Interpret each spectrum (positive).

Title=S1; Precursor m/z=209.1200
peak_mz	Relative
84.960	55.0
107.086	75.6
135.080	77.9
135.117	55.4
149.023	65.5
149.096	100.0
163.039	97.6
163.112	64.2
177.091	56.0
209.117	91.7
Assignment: Not annotated. Retention 8.0 min.

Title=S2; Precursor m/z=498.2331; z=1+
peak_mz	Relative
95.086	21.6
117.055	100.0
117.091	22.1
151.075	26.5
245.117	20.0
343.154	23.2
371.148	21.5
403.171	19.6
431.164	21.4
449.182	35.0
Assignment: Ion formula probably C24H36NO10+. A better scan would help confirm this. Confidence 0.78. Retention 8.0 min.
Assigned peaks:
- 95.086 C7H11+
- 117.055 C5H9O3+
- 117.091 C6H13O2+
- 151.075 C9H11O2+
- 245.117 C15H17O3+
- 371.148 C21H23O6+

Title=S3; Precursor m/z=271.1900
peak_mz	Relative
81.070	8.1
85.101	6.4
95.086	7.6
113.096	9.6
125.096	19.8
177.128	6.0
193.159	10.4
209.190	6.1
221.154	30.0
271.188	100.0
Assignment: C15H27O4+; most likely C15H26O4 as [M+H]+. No structure assigned. Confidence 0.82. Retention 8.0 min.
Assigned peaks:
- 81.070 C6H9+
- 85.101 C6H13+
- 95.086 C7H11+
- 113.096 C7H13O+
- 125.096 C8H13O+
- 177.128 C12H17O+ (loss of C3H10O3)
- 193.159 C13H21O+ (loss of C2H6O3)
- 209.190 C14H25O+ (loss of CH2O3)
- 221.154 C14H21O2+ (loss of CH6O2)
- 271.188 precursor

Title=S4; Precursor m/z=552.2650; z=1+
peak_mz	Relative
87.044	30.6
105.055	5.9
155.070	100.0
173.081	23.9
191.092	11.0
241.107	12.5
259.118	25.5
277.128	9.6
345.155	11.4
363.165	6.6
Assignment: Likely CC(O)CC(=O)OC(C)CC(=O)OC(C)CC(=O)OC(C)CC(=O)OC(C)CC(=O)OC(C)CC(=O)O (C24H38O13, [M+NH4]+). Confidence 0.76. Retention 8.1 min.
Assigned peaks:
- 87.044 C4H7O2+
- 105.055 C4H9O3+
- 155.070 C8H11O3+
- 173.081 C8H13O4+
- 191.092 C8H15O5+
- 241.107 C12H17O5+
- 259.118 C12H19O6+
- 277.128 C12H21O7+
- 345.155 C16H25O8+
- 363.165 C16H27O9+
Structure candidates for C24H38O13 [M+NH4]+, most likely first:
- CC(O)CC(=O)OC(C)CC(=O)OC(C)CC(=O)OC(C)CC(=O)OC(C)CC(=O)OC(C)CC(=O)O, p=0.76
- none of these, p=0.24

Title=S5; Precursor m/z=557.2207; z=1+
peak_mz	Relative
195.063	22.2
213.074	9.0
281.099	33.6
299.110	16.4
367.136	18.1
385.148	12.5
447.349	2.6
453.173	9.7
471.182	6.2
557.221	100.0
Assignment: Likely CC(O)CC(=O)OC(C)CC(=O)OC(C)CC(=O)OC(C)CC(=O)OC(C)CC(=O)OC(C)CC(=O)O (C24H38O13, [M+Na]+). Likely class: Carboxylic acids and derivatives. Confidence 0.77. Retention 8.1 min.
Assigned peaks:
- 195.063 C8H12NaO4+
- 213.074 C8H14NaO5+
- 281.099 C12H18NaO6+
- 299.110 C12H20NaO7+
- 367.136 C16H24NaO8+
- 385.148 C16H26NaO9+
- 453.173 C20H30NaO10+
- 557.221 precursor
Structure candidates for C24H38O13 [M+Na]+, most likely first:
- CC(O)CC(=O)OC(C)CC(=O)OC(C)CC(=O)OC(C)CC(=O)OC(C)CC(=O)OC(C)CC(=O)O, p=0.77
- none of these, p=0.23

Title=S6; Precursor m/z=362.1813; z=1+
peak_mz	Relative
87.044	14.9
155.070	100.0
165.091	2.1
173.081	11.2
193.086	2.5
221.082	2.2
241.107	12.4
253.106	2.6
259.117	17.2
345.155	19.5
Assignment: [M+NH4]+ of C16H24O8; best candidate, uncertain: CC1CC(=O)OC(C)CC(=O)OC(C)CC(=O)OC(C)CC(=O)O1. Confidence 0.59. Retention 8.1 min.
Assigned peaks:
- 87.044 C4H7O2+
- 155.070 C8H11O3+
- 173.081 C8H13O4+
- 241.107 C12H17O5+
- 259.117 C12H19O6+
- 345.155 C16H25O8+ (loss of NH3)
Structure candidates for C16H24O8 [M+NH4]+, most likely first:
- CC1CC(=O)OC(C)CC(=O)OC(C)CC(=O)OC(C)CC(=O)O1, p=0.59
- none of these, p=0.41

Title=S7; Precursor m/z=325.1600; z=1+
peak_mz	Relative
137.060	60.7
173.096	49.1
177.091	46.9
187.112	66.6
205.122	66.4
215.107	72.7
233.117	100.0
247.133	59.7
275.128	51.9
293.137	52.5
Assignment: Probably not a sample metabolite as such: calcium adduct ion, CaC12H31NO4S+. Confidence 0.52. Retention 8.1 min.

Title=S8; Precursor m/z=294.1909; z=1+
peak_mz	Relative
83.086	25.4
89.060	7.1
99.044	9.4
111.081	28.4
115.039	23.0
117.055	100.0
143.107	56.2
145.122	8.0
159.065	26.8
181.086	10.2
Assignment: C13H28NO6+; most likely C13H24O6 as [M+NH4]+. No structure assigned. Confidence 0.80. Retention 8.2 min.
Assigned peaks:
- 83.086 C6H11+
- 89.060 C4H9O2+
- 99.044 C5H7O2+
- 111.081 C7H11O+
- 115.039 C5H7O3+
- 117.055 C5H9O3+
- 143.107 C8H15O2+
- 145.122 C8H17O2+
- 159.065 C7H11O4+
- 181.086 C10H13O3+

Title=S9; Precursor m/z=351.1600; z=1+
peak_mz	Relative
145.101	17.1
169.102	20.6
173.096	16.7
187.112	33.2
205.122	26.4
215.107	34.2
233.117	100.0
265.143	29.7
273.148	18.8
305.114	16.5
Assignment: Small ions: 169.102 C13H13+, 145.101 C11H13+. Tentative formulas, best first: C22H23O4+ (87% of fragment height). Retention 8.2 min.

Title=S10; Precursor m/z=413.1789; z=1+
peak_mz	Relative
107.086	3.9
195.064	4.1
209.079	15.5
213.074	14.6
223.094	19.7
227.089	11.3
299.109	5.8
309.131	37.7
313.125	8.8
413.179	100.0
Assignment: C18H30NaO9+; most likely C18H30O9 as [M+Na]+. No structure assigned. Confidence 0.86. Retention 8.2 min.
Assigned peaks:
- 107.086 C8H11+
- 195.064 C8H12NaO4+
- 209.079 C9H14NaO4+
- 213.074 C8H14NaO5+
- 223.094 C10H16NaO4+
- 227.089 C9H16NaO5+
- 309.131 C14H22NaO6+
- 313.125 C13H22NaO7+
- 413.179 precursor

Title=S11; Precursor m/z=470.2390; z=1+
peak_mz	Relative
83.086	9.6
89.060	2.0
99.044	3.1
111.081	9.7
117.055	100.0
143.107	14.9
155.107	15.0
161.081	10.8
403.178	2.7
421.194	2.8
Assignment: Ion formula probably C23H36NO9+. Confidence 0.76. Retention 8.2 min.
Assigned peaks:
- 83.086 C6H11+
- 111.081 C7H11O+
- 117.055 C5H9O3+
- 143.107 C8H15O2+
- 155.107 C9H15O2+
- 161.081 C7H13O4+

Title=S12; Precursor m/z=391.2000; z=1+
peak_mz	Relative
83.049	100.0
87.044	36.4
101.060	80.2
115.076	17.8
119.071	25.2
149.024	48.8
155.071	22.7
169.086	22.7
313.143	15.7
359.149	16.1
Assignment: Ion formula probably C22H28N2NaO3+. This ion alone may not settle the call. Confidence 0.65. Retention 8.2 min.
Assigned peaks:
- 83.049 C5H7O+
- 87.044 C4H7O2+
- 101.060 C5H9O2+
- 115.076 C6H11O2+
- 119.071 C5H11O3+
- 149.024 C8H5O3+
- 155.071 C8H11O3+
- 169.086 C9H13O3+

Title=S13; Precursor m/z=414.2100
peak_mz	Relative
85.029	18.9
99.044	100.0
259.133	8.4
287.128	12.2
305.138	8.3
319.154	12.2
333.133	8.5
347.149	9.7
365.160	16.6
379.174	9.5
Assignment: Ion formula probably C18H33NNaO8+. This ion alone may not settle the call. Confidence 0.57. Retention 8.3 min.
Assigned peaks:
- 85.029 C4H5O2+
- 99.044 C5H7O2+
- 259.133 C16H19O3+
- 287.128 C17H19O4+
- 305.138 C17H21O5+
- 319.154 C18H23O5+ (loss of H10NNaO3)

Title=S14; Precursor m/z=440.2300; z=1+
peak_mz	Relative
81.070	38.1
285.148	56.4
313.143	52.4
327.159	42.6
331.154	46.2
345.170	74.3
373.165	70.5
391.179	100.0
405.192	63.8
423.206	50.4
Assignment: C22H34NO8+; most likely C22H30O8 as [M+NH4]+. No structure assigned. Confidence 0.94. Retention 8.4 min.
Assigned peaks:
- 81.070 C6H9+
- 313.143 C19H21O4+
- 327.159 C20H23O4+
- 331.154 C19H23O5+
- 345.170 C20H25O5+ (loss of C2H9NO3)
- 373.165 C21H25O6+ (loss of CH9NO2)
- 405.192 C22H29O7+ (loss of H2O + NH3)

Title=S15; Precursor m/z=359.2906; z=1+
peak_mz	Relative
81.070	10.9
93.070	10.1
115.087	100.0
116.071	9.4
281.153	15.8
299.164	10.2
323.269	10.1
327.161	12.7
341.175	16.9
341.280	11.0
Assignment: [M+H]+ of C19H38N2O4; probably 3-hydroxytetradecanoyl ornithine, CCCCCCCCCCCC(O)CC(=O)NC(CCCN)C(=O)O or a near isomer. Confidence 0.79. Retention 8.4 min.
Assigned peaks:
- 81.070 C6H9+
- 93.070 C7H9+
- 115.087 C5H11N2O+
- 116.071 C5H10NO2+
- 323.269 C19H35N2O2+ (loss of 2 H2O)
- 341.280 C19H37N2O3+ (loss of H2O)
Structure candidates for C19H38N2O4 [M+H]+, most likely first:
- 3-hydroxytetradecanoyl ornithine, CCCCCCCCCCCC(O)CC(=O)NC(CCCN)C(=O)O, p=0.27
- none of these, p=0.73

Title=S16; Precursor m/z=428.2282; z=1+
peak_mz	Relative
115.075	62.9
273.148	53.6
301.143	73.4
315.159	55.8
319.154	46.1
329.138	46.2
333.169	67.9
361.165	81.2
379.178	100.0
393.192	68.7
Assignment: C21H34NO8+; most likely C21H30O8 as [M+NH4]+. No structure assigned. Confidence 0.95. Retention 8.4 min.
Assigned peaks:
- 115.075 C6H11O2+
- 301.143 C18H21O4+
- 315.159 C19H23O4+
- 319.154 C18H23O5+
- 329.138 C19H21O5+ (loss of C2H13NO3)
- 333.169 C19H25O5+ (loss of C2H9NO3)
- 361.165 C20H25O6+ (loss of CH9NO2)

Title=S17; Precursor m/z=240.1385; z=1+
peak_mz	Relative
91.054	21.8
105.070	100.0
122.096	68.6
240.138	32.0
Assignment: Likely 2-phenyl-N-(2-phenylethyl)acetamide, O=C(Cc1ccccc1)NCCc1ccccc1 (C16H17NO, [M+H]+). Confidence 0.72. Retention 8.4 min.
Assigned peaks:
- 91.054 C7H7+ benzyl/tropylium
- 105.070 C8H9+ from *CCc1ccccc1
- 122.096 C8H12N+ from *NCCc1ccccc1
- 240.138 precursor
Structure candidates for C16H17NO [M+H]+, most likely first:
- 2-phenyl-N-(2-phenylethyl)acetamide, O=C(Cc1ccccc1)NCCc1ccccc1, p=0.72
- none of these, p=0.28

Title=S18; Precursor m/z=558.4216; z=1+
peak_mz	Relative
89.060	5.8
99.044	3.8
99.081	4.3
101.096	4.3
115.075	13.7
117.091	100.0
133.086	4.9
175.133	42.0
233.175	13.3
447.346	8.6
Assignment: [M+NH4]+ of C27H56O10; best candidate, uncertain: PPG (9), CC(O)COC(C)COC(C)COC(C)COC(C)COC(C)COC(C)COC(C)COC(C)CO. Confidence 0.65. Retention 8.4 min.
Assigned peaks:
- 89.060 C4H9O2+
- 99.081 C6H11O+
- 101.096 C6H13O+
- 115.075 C6H11O2+
- 117.091 C6H13O2+
- 133.086 C6H13O3+
- 175.133 C9H19O3+
- 233.175 C12H25O4+
Structure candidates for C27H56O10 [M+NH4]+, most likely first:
- PPG (9), CC(O)COC(C)COC(C)COC(C)COC(C)COC(C)COC(C)COC(C)COC(C)CO, p=0.65
- none of these, p=0.35

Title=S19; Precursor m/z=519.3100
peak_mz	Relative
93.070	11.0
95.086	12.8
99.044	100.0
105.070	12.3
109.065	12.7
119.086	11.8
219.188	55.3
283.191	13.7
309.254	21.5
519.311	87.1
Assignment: Small ions: 119.086 C9H11+, 109.065 C7H9O+, 105.070 C8H9+, 99.044 C5H7O2+, 95.086 C7H11+, 93.070 C7H9+. Retention 8.5 min.

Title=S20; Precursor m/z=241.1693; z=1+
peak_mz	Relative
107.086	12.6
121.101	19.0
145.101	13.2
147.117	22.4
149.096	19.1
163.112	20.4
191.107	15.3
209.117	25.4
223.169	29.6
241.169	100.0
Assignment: Small ions: 147.117 C11H15+, 145.101 C11H13+, 121.101 C9H13+, 107.086 C8H11+. Retention 8.5 min.

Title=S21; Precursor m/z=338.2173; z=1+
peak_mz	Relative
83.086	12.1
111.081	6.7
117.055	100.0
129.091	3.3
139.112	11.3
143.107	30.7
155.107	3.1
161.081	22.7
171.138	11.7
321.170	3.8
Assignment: C15H32NO7+; most likely C15H28O7 as [M+NH4]+. No structure assigned. Confidence 0.89. Retention 8.5 min.
Assigned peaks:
- 83.086 C6H11+
- 111.081 C7H11O+
- 117.055 C5H9O3+
- 139.112 C9H15O+
- 143.107 C8H15O2+
- 161.081 C7H13O4+
- 171.138 C10H19O2+

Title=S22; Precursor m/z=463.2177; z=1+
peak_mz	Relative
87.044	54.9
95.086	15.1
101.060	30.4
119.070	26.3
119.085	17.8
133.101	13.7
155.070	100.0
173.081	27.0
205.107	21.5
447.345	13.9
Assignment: C21H35O11+; most likely C21H34O11 as [M+H]+. No structure assigned. Confidence 0.90. Retention 8.5 min.
Assigned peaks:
- 87.044 C4H7O2+
- 95.086 C7H11+
- 101.060 C5H9O2+
- 119.070 C5H11O3+
- 119.085 C9H11+
- 133.101 C10H13+
- 155.070 C8H11O3+
- 173.081 C8H13O4+
- 205.107 C9H17O5+

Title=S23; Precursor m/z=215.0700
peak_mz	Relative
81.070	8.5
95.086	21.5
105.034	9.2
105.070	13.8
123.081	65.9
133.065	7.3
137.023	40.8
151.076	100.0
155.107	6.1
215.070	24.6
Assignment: C13H11O3+; most likely C13H10O3 as [M+H]+. No structure assigned. Retention 8.6 min.

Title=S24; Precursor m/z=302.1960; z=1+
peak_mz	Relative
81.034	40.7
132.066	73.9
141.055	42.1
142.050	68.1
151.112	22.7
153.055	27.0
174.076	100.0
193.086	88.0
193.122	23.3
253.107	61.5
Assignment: Tentative formulas, best first: C15H28NO5+ (78% of fragment height). Assuming C15H28NO5+: peaks explained: 193.122 C12H17O2+, 174.076 C7H12NO4+, 153.055 C8H9O3+, 151.112 C10H15O+, 142.050 C6H8NO3+, 141.055 C7H9O3+, 132.066 C5H10NO3+, 81.034 C5H5O+. Retention 8.6 min.

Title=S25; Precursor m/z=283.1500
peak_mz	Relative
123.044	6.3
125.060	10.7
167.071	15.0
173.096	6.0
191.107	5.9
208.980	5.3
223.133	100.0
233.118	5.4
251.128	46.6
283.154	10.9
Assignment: No confident match or formula. Retention 8.6 min.

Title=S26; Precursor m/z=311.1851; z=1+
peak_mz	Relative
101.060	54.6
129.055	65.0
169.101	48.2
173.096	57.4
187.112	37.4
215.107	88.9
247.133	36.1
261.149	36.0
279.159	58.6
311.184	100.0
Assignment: Probably not a sample metabolite as such: calcium adduct ion, CaC11H31N2O5+. Confidence 0.53. Retention 8.6 min.

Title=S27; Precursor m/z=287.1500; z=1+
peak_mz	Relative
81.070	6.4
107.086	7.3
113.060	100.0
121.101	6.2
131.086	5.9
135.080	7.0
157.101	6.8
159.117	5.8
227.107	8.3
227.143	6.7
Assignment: [M+H]+ of C14H22O6; best candidate, uncertain: C=C(C)C(=O)OCCOCCOCCOC(=O)C(=C)C. A better scan would help confirm this. Confidence 0.59. Retention 8.7 min.
Assigned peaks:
- 81.070 C6H9+
- 107.086 C8H11+
- 113.060 C6H9O2+
- 121.101 C9H13+
- 131.086 C10H11+
- 135.080 C9H11O+
- 157.101 C12H13+
- 159.117 C12H15+
Structure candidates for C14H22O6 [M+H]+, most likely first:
- C=C(C)C(=O)OCCOCCOCCOC(=O)C(=C)C, p=0.59
- none of these, p=0.41

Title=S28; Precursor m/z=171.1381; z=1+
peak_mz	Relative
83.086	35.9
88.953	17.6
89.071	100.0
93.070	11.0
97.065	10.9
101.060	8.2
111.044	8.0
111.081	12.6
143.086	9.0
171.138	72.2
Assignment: C10H19O2+; most likely C10H18O2 as [M+H]+. No structure assigned. Retention 8.7 min.

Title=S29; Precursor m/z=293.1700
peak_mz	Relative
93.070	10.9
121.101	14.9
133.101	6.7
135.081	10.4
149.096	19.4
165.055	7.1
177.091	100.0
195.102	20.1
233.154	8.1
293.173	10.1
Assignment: Small ions: 149.096 C10H13O+, 135.081 C9H11O+, 133.101 C10H13+, 121.101 C9H13+, 93.070 C7H9+. Retention 8.7 min.

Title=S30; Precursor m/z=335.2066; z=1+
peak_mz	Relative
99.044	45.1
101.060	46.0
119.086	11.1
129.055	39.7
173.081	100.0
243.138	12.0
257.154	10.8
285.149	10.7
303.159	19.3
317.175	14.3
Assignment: C16H31O7+; most likely C16H30O7 as [M+H]+. No structure assigned. A better scan would help confirm this. Confidence 0.92. Retention 8.7 min.
Assigned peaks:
- 99.044 C5H7O2+
- 101.060 C5H9O2+
- 119.086 C9H11+
- 129.055 C6H9O3+
- 173.081 C8H13O4+
Structure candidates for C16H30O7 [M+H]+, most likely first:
- CCCCOCCOCCOCCOC(=O)CCCC(=O)OC (in silico), p=0.13
- none of these, p=0.87

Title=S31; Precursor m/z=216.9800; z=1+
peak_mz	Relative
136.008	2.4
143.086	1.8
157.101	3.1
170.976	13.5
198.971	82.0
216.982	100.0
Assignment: C9H7Cl2O2+; most likely C9H6Cl2O2 as [M+H]+. No structure assigned. Confidence 0.88. Retention 8.8 min.
Assigned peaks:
- 170.976 C8H5Cl2+ (loss of CH2O2)
- 198.971 C9H5Cl2O+ (loss of H2O)
- 216.982 precursor

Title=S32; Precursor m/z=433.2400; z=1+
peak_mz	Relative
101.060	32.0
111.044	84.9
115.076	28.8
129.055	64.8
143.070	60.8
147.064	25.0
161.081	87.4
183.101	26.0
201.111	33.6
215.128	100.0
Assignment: Small ions: 161.081 C7H13O4+, 143.070 C7H11O3+, 129.055 C6H9O3+, 115.076 C6H11O2+, 111.044 C6H7O2+, 101.060 C5H9O2+. Retention 8.8 min.

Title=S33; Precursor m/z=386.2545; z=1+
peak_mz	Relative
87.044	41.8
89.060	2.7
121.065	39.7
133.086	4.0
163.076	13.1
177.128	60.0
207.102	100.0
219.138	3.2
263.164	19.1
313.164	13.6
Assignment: Likely Cc1cc(CCC(=O)OCCOCCOCCO)cc(C(C)(C)C)c1O (C20H32O6, [M+NH4]+). Confidence 0.80. Retention 8.8 min.
Assigned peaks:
- 87.044 C4H7O2+
- 121.065 C8H9O+
- 163.076 C10H11O2+
- 177.128 C12H17O+ from *Cc1cc(C)c(O)c(C(C)(C)C)c1
- 207.102 C12H15O3+
- 313.164 C16H25O6+ from *c1cc(CCC(=O)OCCOCCOCCO)cc(C)c1O
Structure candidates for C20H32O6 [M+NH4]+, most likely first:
- Cc1cc(CCC(=O)OCCOCCOCCO)cc(C(C)(C)C)c1O, p=0.80
- none of these, p=0.20

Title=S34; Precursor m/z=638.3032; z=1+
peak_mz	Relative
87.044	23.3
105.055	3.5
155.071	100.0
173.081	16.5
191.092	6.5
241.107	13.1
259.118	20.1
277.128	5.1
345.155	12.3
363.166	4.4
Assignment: Likely CC(O)CC(=O)OC(C)CC(=O)OC(C)CC(=O)OC(C)CC(=O)OC(C)CC(=O)OC(C)CC(=O)OC(C)CC(=O)O (C28H44O15, [M+NH4]+). Confidence 0.75. Retention 8.8 min.
Assigned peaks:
- 87.044 C4H7O2+
- 155.071 C8H11O3+
- 173.081 C8H13O4+
- 191.092 C8H15O5+
- 241.107 C12H17O5+
- 259.118 C12H19O6+
- 277.128 C12H21O7+
- 345.155 C16H25O8+
- 363.166 C16H27O9+
Structure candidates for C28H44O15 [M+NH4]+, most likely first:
- CC(O)CC(=O)OC(C)CC(=O)OC(C)CC(=O)OC(C)CC(=O)OC(C)CC(=O)OC(C)CC(=O)OC(C)CC(=O)O, p=0.75
- none of these, p=0.25

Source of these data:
Source given for the study: environmental samples
Instrument: Q Exactive
Setting: coral reef, Moorea
Extract: solid-phase extraction (PPL)
Material: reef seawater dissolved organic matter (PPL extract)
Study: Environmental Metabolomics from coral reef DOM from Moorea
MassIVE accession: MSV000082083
